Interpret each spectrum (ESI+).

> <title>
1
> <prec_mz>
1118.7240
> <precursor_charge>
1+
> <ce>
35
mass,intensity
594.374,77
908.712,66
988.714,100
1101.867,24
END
Ion formula probably C60H96N9O11+. Another ion of the same compound would help confirm this. Retention 25.5 min.

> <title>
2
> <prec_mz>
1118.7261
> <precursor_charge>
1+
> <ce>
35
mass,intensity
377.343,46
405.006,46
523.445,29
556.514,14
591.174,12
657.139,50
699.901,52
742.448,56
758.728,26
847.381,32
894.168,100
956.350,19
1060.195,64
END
Ion formula probably C60H96N9O11+. Another ion of the same compound would help confirm this. Some main peaks are unassigned, so the spectrum may be mixed. Retention 25.1 min.

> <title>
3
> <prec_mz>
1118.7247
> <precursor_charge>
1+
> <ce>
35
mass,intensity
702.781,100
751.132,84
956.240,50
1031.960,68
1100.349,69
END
Ion formula probably C60H96N9O11+. Another ion of the same compound would help confirm this. Some main peaks are unassigned, so the spectrum may be mixed. Retention 25.7 min.

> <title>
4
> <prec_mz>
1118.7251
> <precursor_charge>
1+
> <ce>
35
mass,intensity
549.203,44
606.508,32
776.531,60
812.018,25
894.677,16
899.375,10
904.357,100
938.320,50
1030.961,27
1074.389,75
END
Ion formula probably C60H96N9O11+. Another ion of the same compound would help confirm this. Some main peaks are unassigned, so the spectrum may be mixed. Retention 24.8 min.

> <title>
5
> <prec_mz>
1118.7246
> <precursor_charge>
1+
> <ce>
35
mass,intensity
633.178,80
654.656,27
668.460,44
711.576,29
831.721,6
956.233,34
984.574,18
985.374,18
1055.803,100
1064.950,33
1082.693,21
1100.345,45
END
Ion formula probably C60H96N9O11+. Another ion of the same compound would help confirm this. Some main peaks are unassigned, so the spectrum may be mixed. Retention 24.8 min.

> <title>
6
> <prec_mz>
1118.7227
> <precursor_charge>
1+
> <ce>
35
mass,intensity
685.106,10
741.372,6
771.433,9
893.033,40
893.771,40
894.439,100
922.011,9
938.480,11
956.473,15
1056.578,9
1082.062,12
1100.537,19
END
Ion formula probably C60H96N9O11+. Another ion of the same compound would help confirm this. Some main peaks are unassigned, so the spectrum may be mixed. Retention 25.0 min.

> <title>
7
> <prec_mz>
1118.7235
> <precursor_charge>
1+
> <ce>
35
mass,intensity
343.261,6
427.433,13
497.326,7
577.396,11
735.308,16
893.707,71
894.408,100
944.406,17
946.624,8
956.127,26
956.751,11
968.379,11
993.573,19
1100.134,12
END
Ion formula probably C60H96N9O11+. Another ion of the same compound would help confirm this. Some main peaks are unassigned, so the spectrum may be mixed. Retention 24.9 min.

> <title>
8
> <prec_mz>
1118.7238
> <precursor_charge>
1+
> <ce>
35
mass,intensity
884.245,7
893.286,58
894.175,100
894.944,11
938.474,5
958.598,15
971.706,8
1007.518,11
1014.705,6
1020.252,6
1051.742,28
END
Ion formula probably C60H96N9O11+. Another ion of the same compound would help confirm this. Some main peaks are unassigned, so the spectrum may be mixed. Retention 25.0 min.

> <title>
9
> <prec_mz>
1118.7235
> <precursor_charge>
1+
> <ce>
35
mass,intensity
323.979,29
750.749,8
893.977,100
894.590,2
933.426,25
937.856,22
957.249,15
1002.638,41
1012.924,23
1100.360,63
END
Ion formula probably C60H96N9O11+. Another ion of the same compound would help confirm this. Some main peaks are unassigned, so the spectrum may be mixed. Retention 24.9 min.

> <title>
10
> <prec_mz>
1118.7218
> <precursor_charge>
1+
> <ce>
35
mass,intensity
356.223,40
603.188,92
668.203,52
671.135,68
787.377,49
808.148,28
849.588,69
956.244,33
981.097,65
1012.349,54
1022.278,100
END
Ion formula probably C60H96N9O11+. Another ion of the same compound would help confirm this. Some main peaks are unassigned, so the spectrum may be mixed. Retention 24.7 min.

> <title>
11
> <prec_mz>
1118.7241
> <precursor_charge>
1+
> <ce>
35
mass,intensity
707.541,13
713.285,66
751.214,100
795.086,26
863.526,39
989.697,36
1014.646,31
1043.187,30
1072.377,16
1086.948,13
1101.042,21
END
Ion formula probably C60H96N9O11+. Another ion of the same compound would help confirm this. Some main peaks are unassigned, so the spectrum may be mixed. Retention 25.7 min.

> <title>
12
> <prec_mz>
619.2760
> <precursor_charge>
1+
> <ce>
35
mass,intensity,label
287.122,4,
452.260,42,C31H34NO2+
460.275,4,C32H34N3+
496.122,4,
574.650,7,
575.278,100,
601.240,95,
END
Ion formula probably C33H39N4O8+. Confidence 0.55. Retention 25.4 min.

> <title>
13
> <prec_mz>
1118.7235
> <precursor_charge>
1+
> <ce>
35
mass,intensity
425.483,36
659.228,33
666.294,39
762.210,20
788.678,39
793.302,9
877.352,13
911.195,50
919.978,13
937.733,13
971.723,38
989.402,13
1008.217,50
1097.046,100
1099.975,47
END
Ion formula probably C60H96N9O11+. Another ion of the same compound would help confirm this. Some main peaks are unassigned, so the spectrum may be mixed. Retention 24.8 min.

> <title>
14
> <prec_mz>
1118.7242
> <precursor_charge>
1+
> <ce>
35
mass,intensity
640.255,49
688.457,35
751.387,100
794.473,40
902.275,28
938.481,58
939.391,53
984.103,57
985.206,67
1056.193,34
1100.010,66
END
Ion formula probably C60H96N9O11+. Another ion of the same compound would help confirm this. Some main peaks are unassigned, so the spectrum may be mixed. Retention 25.6 min.

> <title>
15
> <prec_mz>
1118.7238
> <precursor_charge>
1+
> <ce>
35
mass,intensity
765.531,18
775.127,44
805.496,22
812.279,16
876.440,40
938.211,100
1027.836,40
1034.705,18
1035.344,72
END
Ion formula probably C60H96N9O11+. Another ion of the same compound would help confirm this. Some main peaks are unassigned, so the spectrum may be mixed. Retention 25.6 min.

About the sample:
Organism listed for the study: Brassica oleracea var. capitata
MS platform: LTQ-FT (Thermo Fisher Scientific)
Sample: cultivar: Satsukiou; organism: Brassica oleracea var. capitata; tissue: leaf
Project: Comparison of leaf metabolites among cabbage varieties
